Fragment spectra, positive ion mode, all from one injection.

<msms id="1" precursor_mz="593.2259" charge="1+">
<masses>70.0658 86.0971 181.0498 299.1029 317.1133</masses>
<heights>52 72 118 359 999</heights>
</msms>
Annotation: Fragments with one fitting formula: 86.0971 C5H12N+, 70.0658 C4H8N+. It comes off at 3.1 min.

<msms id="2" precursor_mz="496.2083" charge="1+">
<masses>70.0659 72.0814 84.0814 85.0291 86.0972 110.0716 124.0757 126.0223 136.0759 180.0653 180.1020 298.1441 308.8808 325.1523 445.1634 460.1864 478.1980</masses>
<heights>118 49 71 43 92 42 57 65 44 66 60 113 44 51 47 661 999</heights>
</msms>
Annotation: Tentative composition C26H30N3O7+. A better scan would help confirm this. It comes off at 3.2 min.
Peak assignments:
m/z 478.1980 C26H28N3O6+ (loss of H2O)
m/z 460.1864 C26H26N3O5+ (loss of 2 H2O)
m/z 298.1441 C18H20NO3+
m/z 180.1020 C10H14NO2+
m/z 180.0653 C9H10NO3+
m/z 136.0759 C8H10NO+
m/z 124.0757 C7H10NO+
m/z 110.0716 C5H8N3+
m/z 86.0972 C5H12N+
m/z 85.0291 C4H5O2+
m/z 84.0814 C5H10N+
m/z 72.0814 C4H10N+
m/z 70.0659 C4H8N+

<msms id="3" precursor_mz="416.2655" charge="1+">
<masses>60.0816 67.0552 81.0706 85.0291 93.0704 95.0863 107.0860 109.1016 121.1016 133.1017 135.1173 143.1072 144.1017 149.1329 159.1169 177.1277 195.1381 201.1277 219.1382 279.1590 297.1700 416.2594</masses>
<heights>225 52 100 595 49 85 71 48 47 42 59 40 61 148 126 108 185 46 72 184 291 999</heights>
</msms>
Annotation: Fragments with one fitting formula: 159.1169 C12H15+, 149.1329 C11H17+, 143.1072 C8H15O2+, 135.1173 C10H15+, 133.1017 C10H13+, 121.1016 C9H13+, 109.1016 C8H13+, 107.0860 C8H11+, 95.0863 C7H11+, 93.0704 C7H9+, 85.0291 C4H5O2+, 81.0706 C6H9+. Possible markers: 85.0291 (the acylcarnitine marker). It comes off at 3.2 min.

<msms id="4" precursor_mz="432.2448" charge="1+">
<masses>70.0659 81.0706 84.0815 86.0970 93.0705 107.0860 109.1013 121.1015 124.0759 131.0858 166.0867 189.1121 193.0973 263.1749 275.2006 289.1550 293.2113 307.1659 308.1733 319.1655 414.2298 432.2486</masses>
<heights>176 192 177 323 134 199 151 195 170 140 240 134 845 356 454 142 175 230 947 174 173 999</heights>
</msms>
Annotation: Fragments with one fitting formula: 131.0858 C10H11+, 124.0759 C7H10NO+, 121.1015 C9H13+, 109.1013 C8H13+, 107.0860 C8H11+, 93.0705 C7H9+, 86.0970 C5H12N+, 84.0815 C5H10N+, 81.0706 C6H9+, 70.0659 C4H8N+. Possible markers: 86.0970 (leucine or isoleucine immonium), 84.0815 (lysine or pipecolate immonium), 70.0659 (proline immonium). It comes off at 3.2 min.

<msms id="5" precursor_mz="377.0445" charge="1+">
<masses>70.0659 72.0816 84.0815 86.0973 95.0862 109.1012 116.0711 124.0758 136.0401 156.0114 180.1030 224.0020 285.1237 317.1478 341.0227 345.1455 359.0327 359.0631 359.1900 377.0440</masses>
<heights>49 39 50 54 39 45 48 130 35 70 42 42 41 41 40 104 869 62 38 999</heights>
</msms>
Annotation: Tentative formulas, best first: C16H13N2O7S+ (69% of fragment height). Fragments with one fitting formula: 124.0758 C7H10NO+, 116.0711 C5H10NO2+, 109.1012 C8H13+, 84.0815 C5H10N+, 70.0659 C4H8N+. It comes off at 3.2 min.

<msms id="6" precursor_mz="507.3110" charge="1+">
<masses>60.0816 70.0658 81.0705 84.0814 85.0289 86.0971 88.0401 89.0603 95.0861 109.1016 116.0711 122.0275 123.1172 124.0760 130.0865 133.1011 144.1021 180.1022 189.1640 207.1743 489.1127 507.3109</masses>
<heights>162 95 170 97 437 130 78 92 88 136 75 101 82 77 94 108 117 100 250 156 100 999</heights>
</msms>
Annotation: Fragments with one fitting formula: 144.1021 C7H14NO2+, 133.1011 C10H13+, 130.0865 C6H12NO2+, 124.0760 C7H10NO+, 123.1172 C9H15+, 116.0711 C5H10NO2+, 109.1016 C8H13+, 95.0861 C7H11+, 89.0603 C4H9O2+, 88.0401 C3H6NO2+, 86.0971 C5H12N+, 85.0289 C4H5O2+, 84.0814 C5H10N+, 81.0705 C6H9+, 70.0658 C4H8N+. Possible markers: 89.0603 (polyethylene glycol unit), 86.0971 (leucine or isoleucine immonium), 85.0289 (the acylcarnitine marker). It comes off at 3.2 min.

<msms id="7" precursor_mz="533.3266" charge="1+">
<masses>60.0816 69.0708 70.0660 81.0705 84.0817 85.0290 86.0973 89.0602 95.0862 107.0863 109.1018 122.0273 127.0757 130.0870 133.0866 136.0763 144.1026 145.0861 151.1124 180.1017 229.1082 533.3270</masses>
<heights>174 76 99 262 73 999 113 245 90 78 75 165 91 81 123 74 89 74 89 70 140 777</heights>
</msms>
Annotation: Tentative formulas, best first: C26H49N2O7S+ (83% of fragment height). Fragments with one fitting formula: 151.1124 C10H15O+, 145.0861 C7H13O3+, 144.1026 C7H14NO2+, 136.0763 C8H10NO+, 133.0866 C6H13O3+, 130.0870 C6H12NO2+, 127.0757 C7H11O2+, 109.1018 C8H13+, 107.0863 C8H11+, 95.0862 C7H11+, 89.0602 C4H9O2+, 86.0973 C5H12N+, 85.0290 C4H5O2+, 81.0705 C6H9+. Possible markers: 89.0602 (polyethylene glycol unit), 85.0290 (the acylcarnitine marker). It comes off at 3.2 min.

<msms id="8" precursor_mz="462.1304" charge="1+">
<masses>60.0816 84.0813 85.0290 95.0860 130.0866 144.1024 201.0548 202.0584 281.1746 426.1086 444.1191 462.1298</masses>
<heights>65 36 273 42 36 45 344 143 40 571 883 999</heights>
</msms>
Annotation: Tentative formulas, best first: C24H20N3O7+ (87% of fragment height). Fragments with one fitting formula: 144.1024 C7H14NO2+, 85.0290 C4H5O2+. Possible markers: 85.0290 (the acylcarnitine marker). It comes off at 3.3 min.

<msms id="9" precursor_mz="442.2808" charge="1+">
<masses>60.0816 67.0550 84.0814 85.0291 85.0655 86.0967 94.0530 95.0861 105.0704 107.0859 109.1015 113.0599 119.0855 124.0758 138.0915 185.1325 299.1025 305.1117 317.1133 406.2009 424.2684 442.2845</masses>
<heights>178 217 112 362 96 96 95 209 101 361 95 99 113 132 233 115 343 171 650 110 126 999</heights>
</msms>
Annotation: Fragments with one fitting formula: 138.0915 C8H12NO+, 124.0758 C7H10NO+, 119.0855 C9H11+, 113.0599 C6H9O2+, 109.1015 C8H13+, 107.0859 C8H11+, 105.0704 C8H9+, 95.0861 C7H11+, 86.0967 C5H12N+, 85.0655 C5H9O+, 85.0291 C4H5O2+, 84.0814 C5H10N+, 67.0550 C5H7+. Possible markers: 85.0291 (the acylcarnitine marker), 84.0814 (lysine or pipecolate immonium). It comes off at 3.3 min.

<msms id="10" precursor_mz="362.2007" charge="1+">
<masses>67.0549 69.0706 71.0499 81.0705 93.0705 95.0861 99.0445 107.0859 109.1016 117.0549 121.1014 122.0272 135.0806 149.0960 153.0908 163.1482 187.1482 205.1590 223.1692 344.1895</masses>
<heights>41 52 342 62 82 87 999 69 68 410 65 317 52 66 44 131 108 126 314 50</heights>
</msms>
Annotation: Likely formula C17H31NO5S ([M+H]+, ion C17H32NO5S+). It comes off at 3.3 min.
Peak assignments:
m/z 344.1895 C17H30NO4S+ (loss of H2O)
m/z 223.1692 C14H23O2+
m/z 205.1590 C14H21O+
m/z 187.1482 C14H19+
m/z 163.1482 C12H19+
m/z 153.0908 C9H13O2+
m/z 149.0960 C10H13O+
m/z 135.0806 C9H11O+
m/z 122.0272 C3H8NO2S+
m/z 121.1014 C9H13+
m/z 117.0549 C5H9O3+
m/z 109.1016 C8H13+
m/z 107.0859 C8H11+
m/z 99.0445 C5H7O2+
m/z 95.0861 C7H11+
m/z 93.0705 C7H9+
m/z 81.0705 C6H9+
m/z 71.0499 C4H7O+
m/z 69.0706 C5H9+
m/z 67.0549 C5H7+

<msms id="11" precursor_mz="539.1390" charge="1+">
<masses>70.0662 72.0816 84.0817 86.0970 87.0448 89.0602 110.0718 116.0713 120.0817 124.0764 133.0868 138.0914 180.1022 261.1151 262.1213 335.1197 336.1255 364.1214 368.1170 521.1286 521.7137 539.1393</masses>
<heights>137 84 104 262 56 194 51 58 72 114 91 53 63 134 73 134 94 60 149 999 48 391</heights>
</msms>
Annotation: Neutral losses: H2O to 521.1286. Fragments with one fitting formula: 138.0914 C8H12NO+, 133.0868 C6H13O3+, 124.0764 C7H10NO+, 120.0817 C8H10N+, 116.0713 C5H10NO2+, 110.0718 C5H8N3+, 89.0602 C4H9O2+, 87.0448 C4H7O2+, 86.0970 C5H12N+. Possible markers: 89.0602 (polyethylene glycol unit), 86.0970 (leucine or isoleucine immonium). It comes off at 3.3 min.

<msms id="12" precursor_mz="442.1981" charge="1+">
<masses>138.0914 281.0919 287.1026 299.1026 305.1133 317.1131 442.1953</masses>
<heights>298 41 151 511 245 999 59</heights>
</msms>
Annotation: Tentative composition C23H28N3O6+. It comes off at 3.3 min.
Peak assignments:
m/z 442.1953 precursor
m/z 317.1131 C16H17N2O5+
m/z 305.1133 C15H17N2O5+
m/z 299.1026 C16H15N2O4+
m/z 287.1026 C15H15N2O4+
m/z 281.0919 C16H13N2O3+
m/z 138.0914 C8H12NO+

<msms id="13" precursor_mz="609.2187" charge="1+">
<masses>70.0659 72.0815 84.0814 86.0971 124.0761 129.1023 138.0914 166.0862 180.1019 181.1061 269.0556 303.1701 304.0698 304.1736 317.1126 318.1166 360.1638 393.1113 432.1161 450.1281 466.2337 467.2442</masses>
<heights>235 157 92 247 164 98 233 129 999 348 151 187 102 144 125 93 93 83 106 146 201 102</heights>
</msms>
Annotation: Fragments with one fitting formula: 138.0914 C8H12NO+, 129.1023 C6H13N2O+, 124.0761 C7H10NO+, 86.0971 C5H12N+, 84.0814 C5H10N+, 72.0815 C4H10N+, 70.0659 C4H8N+. Possible markers: 86.0971 (leucine or isoleucine immonium), 70.0659 (proline immonium). It comes off at 3.3 min.

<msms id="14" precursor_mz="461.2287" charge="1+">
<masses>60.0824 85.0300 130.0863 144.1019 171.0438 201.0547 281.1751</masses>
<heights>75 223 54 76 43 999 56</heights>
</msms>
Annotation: Tentative formulas, best first: C24H33N2O7+ (67% of fragment height). Fragments with one fitting formula: 144.1019 C7H14NO2+, 130.0863 C6H12NO2+. It comes off at 3.3 min.

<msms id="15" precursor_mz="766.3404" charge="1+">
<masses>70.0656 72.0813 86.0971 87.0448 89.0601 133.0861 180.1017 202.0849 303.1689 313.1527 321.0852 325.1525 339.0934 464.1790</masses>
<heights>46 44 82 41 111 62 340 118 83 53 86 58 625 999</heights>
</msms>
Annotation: Fragments with one fitting formula: 133.0861 C6H13O3+, 89.0601 C4H9O2+, 86.0971 C5H12N+. It comes off at 3.3 min.

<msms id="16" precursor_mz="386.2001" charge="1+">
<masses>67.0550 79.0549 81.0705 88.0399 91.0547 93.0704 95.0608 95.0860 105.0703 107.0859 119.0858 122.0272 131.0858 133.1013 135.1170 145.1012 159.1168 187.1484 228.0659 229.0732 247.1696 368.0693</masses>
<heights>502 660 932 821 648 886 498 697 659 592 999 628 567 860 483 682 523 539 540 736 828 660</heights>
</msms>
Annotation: Likely formula C19H31NO5S ([M+H]+, ion C19H32NO5S+). It comes off at 3.3 min.
Ranked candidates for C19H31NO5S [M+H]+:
15% CC1CCCC=CC2CCCC2C(O)C(SCC(N)C(=O)O)CC(=O)O1 (in silico)
85% other
Peak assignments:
m/z 247.1696 C16H23O2+
m/z 187.1484 C14H19+
m/z 159.1168 C12H15+
m/z 145.1012 C11H13+
m/z 135.1170 C10H15+
m/z 133.1013 C10H13+
m/z 131.0858 C10H11+
m/z 122.0272 C3H8NO2S+
m/z 119.0858 C9H11+
m/z 107.0859 C8H11+
m/z 105.0703 C8H9+
m/z 95.0860 C7H11+
m/z 93.0704 C7H9+
m/z 91.0547 C7H7+
m/z 88.0399 C3H6NO2+
m/z 81.0705 C6H9+
m/z 79.0549 C6H7+
m/z 67.0550 C5H7+

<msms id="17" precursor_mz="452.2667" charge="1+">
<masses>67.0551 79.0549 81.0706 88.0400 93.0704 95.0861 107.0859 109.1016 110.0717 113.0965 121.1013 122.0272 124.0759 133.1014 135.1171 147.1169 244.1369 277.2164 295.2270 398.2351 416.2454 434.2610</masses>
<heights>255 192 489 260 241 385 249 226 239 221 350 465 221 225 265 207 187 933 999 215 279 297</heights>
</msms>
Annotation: Likely formula C21H41NO7S ([M+H]+, ion C21H42NO7S+). It comes off at 3.3 min.
Peak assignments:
m/z 295.2270 C18H31O3+
m/z 277.2164 C18H29O2+
m/z 244.1369 C12H22NO2S+
m/z 147.1169 C11H15+
m/z 135.1171 C10H15+
m/z 133.1014 C10H13+
m/z 124.0759 C7H10NO+
m/z 122.0272 C3H8NO2S+
m/z 121.1013 C9H13+
m/z 113.0965 C7H13O+
m/z 109.1016 C8H13+
m/z 107.0859 C8H11+
m/z 95.0861 C7H11+
m/z 93.0704 C7H9+
m/z 88.0400 C3H6NO2+
m/z 81.0706 C6H9+
m/z 79.0549 C6H7+
m/z 67.0551 C5H7+

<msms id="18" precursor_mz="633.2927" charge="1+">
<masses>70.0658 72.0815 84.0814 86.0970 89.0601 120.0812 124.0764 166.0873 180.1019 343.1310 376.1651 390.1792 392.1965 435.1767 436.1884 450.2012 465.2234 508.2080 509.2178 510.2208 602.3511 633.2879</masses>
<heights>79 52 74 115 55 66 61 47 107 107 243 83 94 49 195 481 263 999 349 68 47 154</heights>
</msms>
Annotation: Tentative composition C34H41N4O8+. It comes off at 3.3 min.
Peak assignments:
m/z 633.2879 precursor
m/z 509.2178 C29H33O8+
m/z 508.2080 C27H30N3O7+
m/z 465.2234 C23H33N2O8+
m/z 450.2012 C22H30N2O8+•
m/z 436.1884 C24H26N3O5+
m/z 435.1767 C21H27N2O8+
m/z 392.1965 C23H26N3O3+
m/z 376.1651 C22H22N3O3+
m/z 343.1310 C18H19N2O5+
m/z 180.1019 C10H14NO2+
m/z 166.0873 C9H12NO2+
m/z 124.0764 C7H10NO+
m/z 120.0812 C8H10N+
m/z 86.0970 C5H12N+
m/z 84.0814 C5H10N+
m/z 72.0815 C4H10N+
m/z 70.0658 C4H8N+

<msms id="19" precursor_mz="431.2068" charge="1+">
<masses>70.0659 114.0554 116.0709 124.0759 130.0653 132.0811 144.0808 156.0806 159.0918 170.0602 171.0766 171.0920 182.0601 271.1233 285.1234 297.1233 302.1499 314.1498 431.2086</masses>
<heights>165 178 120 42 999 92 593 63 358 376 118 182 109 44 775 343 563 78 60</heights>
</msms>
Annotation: Fragments with one fitting formula: 171.0920 C11H11N2+, 171.0766 C7H11N2O3+, 159.0918 C10H11N2+, 156.0806 C11H10N+, 144.0808 C10H10N+, 132.0811 C9H10N+, 130.0653 C9H8N+, 116.0709 C5H10NO2+, 114.0554 C5H8NO2+, 70.0659 C4H8N+. Possible markers: 159.0918 (tryptophan immonium), 130.0653 (indole methylene), 70.0659 (proline immonium). It comes off at 3.3 min.

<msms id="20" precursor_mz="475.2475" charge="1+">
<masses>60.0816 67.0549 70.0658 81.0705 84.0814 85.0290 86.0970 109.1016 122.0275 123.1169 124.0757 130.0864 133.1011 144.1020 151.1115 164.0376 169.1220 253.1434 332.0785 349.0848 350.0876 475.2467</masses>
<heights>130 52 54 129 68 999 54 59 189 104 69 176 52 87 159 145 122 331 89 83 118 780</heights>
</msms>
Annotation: Likely formula C22H38N2O7S ([M+H]+, ion C22H39N2O7S+). It comes off at 3.3 min.
Ranked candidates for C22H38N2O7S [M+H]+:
15% CCCCCC=CC(CC(=O)OC(CC(=O)[O-])C[N+](C)(C)C)SCC(NC(C)=O)C(=O)O (in silico)
85% other
Peak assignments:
m/z 475.2467 precursor
m/z 253.1434 C14H21O4+
m/z 169.1220 C10H17O2+
m/z 164.0376 C5H10NO3S+
m/z 151.1115 C10H15O+
m/z 144.1020 C7H14NO2+
m/z 133.1011 C10H13+
m/z 130.0864 C6H12NO2+
m/z 124.0757 C7H10NO+
m/z 123.1169 C9H15+
m/z 122.0275 C3H8NO2S+
m/z 109.1016 C8H13+
m/z 86.0970 C5H12N+
m/z 85.0290 C4H5O2+
m/z 84.0814 C5H10N+
m/z 81.0705 C6H9+
m/z 70.0658 C4H8N+
m/z 67.0549 C5H7+
m/z 60.0816 C3H10N+

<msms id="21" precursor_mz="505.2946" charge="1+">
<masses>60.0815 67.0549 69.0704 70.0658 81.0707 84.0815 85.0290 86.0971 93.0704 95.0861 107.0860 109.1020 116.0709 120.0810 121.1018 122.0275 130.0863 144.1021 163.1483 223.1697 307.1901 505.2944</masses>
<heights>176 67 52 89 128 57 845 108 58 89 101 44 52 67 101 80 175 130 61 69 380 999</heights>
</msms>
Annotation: Tentative formulas, best first: C24H45N2O7S+ (100% of fragment height). Fragments with one fitting formula: 163.1483 C12H19+, 144.1021 C7H14NO2+, 130.0863 C6H12NO2+, 121.1018 C9H13+, 120.0810 C8H10N+, 116.0709 C5H10NO2+, 109.1020 C8H13+, 107.0860 C8H11+, 95.0861 C7H11+, 93.0704 C7H9+, 86.0971 C5H12N+, 85.0290 C4H5O2+, 84.0815 C5H10N+, 81.0707 C6H9+, 70.0658 C4H8N+, 69.0704 C5H9+, 67.0549 C5H7+, 60.0815 C3H10N+. Possible markers: 85.0290 (the acylcarnitine marker). It comes off at 3.4 min.

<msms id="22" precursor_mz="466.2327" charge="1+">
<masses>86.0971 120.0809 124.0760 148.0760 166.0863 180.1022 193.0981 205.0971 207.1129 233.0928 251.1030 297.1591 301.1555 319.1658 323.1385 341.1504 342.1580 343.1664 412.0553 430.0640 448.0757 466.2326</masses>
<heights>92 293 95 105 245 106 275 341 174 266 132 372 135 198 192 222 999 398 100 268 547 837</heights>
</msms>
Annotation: Fragments with one fitting formula: 124.0760 C7H10NO+, 120.0809 C8H10N+, 86.0971 C5H12N+. Possible markers: 120.0809 (phenylalanine immonium). It comes off at 3.4 min.

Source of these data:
Species: Homo sapiens
Instrument: Q Exactive
Study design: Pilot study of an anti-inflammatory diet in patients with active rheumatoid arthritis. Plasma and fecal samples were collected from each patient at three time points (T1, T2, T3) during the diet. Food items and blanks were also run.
This injection: extract: methanol-water (1:1); treatment: anti-inflammatory diet; time: visit T3; method: C18 reverse phase, ESI positive, Q Exactive; material: feces; clinical group: rheumatoid arthritis
Project: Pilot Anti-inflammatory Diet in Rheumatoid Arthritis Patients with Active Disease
Keywords: rheumatoid arthritis, diet
